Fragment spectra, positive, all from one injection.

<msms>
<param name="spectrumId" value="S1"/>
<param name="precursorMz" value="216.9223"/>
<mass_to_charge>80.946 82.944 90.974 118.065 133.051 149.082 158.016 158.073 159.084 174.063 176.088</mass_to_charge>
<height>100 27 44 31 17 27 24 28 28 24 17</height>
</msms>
Tentative composition C5H4Cl3O3+. This scan alone may not settle the call. Retention 594 s.

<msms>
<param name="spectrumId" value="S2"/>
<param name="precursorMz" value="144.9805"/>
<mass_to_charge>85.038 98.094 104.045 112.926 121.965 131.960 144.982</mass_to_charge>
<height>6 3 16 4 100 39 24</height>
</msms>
Tentative composition C2H7ClO3P+. This scan alone may not settle the call. Some main peaks are unassigned, so the spectrum may be mixed. Retention 589 s.

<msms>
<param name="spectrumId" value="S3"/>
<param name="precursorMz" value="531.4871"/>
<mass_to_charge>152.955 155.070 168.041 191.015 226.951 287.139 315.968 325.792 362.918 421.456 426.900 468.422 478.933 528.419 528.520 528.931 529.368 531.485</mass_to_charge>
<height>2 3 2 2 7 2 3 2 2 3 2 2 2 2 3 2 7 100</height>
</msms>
Tentative composition C32H64N2NaO2+. This ion alone may not settle the call. Retention 585 s.

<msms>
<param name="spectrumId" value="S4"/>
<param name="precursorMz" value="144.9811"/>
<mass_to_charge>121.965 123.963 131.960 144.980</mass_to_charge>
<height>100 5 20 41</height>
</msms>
Likely inorganic or metal-containing ion. Confidence 0.80. Retention 608 s.

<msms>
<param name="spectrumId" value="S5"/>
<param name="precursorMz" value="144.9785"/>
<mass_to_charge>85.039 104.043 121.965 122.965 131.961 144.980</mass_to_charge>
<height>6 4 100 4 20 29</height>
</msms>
Likely inorganic or metal-containing ion. Confidence 0.80. Retention 598 s.

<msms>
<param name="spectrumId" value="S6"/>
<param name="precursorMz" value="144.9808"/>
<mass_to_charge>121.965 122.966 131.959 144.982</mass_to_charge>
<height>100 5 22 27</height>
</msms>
Likely inorganic or metal-containing ion. Confidence 0.80. Retention 601 s.

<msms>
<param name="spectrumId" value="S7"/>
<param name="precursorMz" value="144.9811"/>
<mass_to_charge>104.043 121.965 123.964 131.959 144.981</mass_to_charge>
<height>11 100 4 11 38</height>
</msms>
Likely inorganic or metal-containing ion. Confidence 0.80. Retention 592 s.

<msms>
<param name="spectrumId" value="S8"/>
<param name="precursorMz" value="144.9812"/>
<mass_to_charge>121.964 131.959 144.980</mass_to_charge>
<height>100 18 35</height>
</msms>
Likely inorganic or metal-containing ion. Confidence 0.80. Retention 600 s.

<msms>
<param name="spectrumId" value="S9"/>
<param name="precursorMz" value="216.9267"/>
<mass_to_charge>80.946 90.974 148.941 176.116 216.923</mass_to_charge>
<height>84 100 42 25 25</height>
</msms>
Likely inorganic or metal-containing ion. This scan alone may not settle the call. Confidence 0.64. Retention 607 s.

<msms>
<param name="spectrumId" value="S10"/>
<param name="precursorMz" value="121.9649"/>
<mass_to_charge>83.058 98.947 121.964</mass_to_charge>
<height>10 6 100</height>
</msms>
Likely inorganic or metal-containing ion. This scan alone may not settle the call. Confidence 0.65. Retention 607 s.

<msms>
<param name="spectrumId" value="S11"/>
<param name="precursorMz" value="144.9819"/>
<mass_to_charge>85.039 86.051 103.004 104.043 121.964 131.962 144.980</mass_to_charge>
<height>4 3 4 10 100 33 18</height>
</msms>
Tentative composition C2H7ClO3P+. This scan alone may not settle the call. Some main peaks are unassigned, so the spectrum may be mixed. Retention 585 s.

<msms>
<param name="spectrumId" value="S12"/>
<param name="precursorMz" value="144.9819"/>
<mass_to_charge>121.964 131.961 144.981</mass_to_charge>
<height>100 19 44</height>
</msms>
Likely inorganic or metal-containing ion. Confidence 0.80. Retention 609 s.

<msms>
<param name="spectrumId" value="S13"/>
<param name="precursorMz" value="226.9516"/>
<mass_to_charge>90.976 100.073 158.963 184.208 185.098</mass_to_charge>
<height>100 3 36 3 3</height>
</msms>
Likely salt cluster ion: C3HO4F3Na3+. Confidence 0.97. Retention 605 s.

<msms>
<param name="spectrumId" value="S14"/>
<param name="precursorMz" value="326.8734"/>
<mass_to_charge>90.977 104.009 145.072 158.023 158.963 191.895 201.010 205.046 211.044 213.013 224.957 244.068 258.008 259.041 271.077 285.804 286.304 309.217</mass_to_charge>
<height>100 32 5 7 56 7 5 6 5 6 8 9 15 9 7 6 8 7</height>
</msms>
Likely inorganic or metal-containing ion. This scan alone may not settle the call. Confidence 0.75. Retention 604 s.

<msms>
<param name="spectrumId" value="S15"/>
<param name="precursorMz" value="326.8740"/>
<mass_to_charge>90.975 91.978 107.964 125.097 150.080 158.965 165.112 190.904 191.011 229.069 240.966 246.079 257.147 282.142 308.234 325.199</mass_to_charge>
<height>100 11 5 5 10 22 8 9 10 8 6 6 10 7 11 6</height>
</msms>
Likely salt cluster ion: C2H6O6Cl2Na4K+. Confidence 0.97. Retention 584 s.

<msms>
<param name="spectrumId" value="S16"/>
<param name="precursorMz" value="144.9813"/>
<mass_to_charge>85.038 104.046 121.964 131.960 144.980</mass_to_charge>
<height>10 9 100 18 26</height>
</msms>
Tentative composition C2H7ClO3P+. This scan alone may not settle the call. Some main peaks are unassigned, so the spectrum may be mixed. Retention 586 s.

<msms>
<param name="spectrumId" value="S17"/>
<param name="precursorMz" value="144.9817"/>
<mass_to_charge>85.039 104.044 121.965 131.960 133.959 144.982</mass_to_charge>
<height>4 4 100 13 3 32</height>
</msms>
Likely inorganic or metal-containing ion. Confidence 0.80. Retention 607 s.

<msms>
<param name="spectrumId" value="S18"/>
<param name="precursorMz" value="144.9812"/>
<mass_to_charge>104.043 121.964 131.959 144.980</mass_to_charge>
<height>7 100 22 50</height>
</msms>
Tentative composition C2H7ClO3P+. This scan alone may not settle the call. Some main peaks are unassigned, so the spectrum may be mixed. Retention 590 s.

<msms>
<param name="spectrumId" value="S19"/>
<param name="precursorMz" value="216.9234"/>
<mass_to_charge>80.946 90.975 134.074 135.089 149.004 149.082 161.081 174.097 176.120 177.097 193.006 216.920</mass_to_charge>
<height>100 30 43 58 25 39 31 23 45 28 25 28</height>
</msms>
Tentative composition C5H4Cl3O3+. This scan alone may not settle the call. Retention 588 s.

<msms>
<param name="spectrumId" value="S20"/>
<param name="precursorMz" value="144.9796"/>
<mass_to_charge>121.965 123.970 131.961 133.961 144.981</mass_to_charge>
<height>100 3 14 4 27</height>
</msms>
Likely inorganic or metal-containing ion. Confidence 0.80. Retention 599 s.

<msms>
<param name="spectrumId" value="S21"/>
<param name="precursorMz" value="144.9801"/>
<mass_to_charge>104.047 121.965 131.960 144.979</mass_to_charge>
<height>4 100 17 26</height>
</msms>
Likely inorganic or metal-containing ion. Confidence 0.80. Retention 593 s.

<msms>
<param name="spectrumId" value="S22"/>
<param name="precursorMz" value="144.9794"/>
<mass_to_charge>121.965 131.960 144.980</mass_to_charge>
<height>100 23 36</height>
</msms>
Likely inorganic or metal-containing ion. Confidence 0.80. Retention 606 s.

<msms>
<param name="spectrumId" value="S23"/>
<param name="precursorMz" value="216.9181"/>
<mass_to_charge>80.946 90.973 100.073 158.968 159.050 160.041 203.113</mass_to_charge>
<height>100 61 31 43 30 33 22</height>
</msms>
Likely inorganic or metal-containing ion. This scan alone may not settle the call. Confidence 0.75. Retention 595 s.

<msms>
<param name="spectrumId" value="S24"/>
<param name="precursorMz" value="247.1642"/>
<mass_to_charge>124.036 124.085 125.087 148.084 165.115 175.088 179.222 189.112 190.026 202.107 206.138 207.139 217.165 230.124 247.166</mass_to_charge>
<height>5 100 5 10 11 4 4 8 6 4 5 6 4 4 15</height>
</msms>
Tentative composition C11H23N2O4+. This scan alone may not settle the call. Retention 586 s.

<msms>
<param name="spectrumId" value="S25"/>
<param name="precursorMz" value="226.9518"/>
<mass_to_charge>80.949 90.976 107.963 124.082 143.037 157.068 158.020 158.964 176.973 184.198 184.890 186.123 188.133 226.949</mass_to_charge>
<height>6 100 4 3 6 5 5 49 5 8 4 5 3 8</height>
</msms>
Likely salt cluster ion: C3H3O6Na4+. Confidence 0.97. Retention 604 s.

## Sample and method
Acquired on: maXis
Study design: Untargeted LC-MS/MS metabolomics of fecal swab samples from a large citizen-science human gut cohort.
Sample: run type: blank
Study: AmericanGut3K dataset
